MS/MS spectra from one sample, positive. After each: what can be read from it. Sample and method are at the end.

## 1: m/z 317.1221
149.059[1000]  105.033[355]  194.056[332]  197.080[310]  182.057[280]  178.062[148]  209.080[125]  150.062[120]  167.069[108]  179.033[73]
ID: Tentatively Diethylene glycol dibenzoate, O=C(OCCOCCOC(=O)c1ccccc1)c1ccccc1 (C18H18O5, [M+H]+). The selected precursor is its M+2 isotope peak. RT 2.5 min.

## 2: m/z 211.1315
105.033[1000][C7H5O+]  149.060[381][C9H9O2+ (C3H10O lost)]  95.048[191][C6H7O+]  135.081[188][C9H11O+ (C3H8O2 lost)]  99.044[157][C5H7O2+]  106.039[120]  179.031[108]  105.070[106][C8H9+]  163.037[80]  109.066[76][C7H9O+]
ID: Tentative composition C12H19O3+. A better scan would help confirm this. RT 2.5 min.

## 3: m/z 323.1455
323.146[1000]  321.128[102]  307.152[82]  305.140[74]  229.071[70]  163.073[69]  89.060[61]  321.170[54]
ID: Tentative composition C15H24NaO6+. Another ion of the same compound would help confirm this. RT 2.6 min.

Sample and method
Organism or sample type: Homo sapiens
Instrument: maXis
Preparation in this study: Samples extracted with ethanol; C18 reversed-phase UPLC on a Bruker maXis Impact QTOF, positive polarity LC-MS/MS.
Clinical group: healthy late preterm infant
Method: C18 RP-UPLC maXis Impact positive mode
Material: oral cavity swab
MassIVE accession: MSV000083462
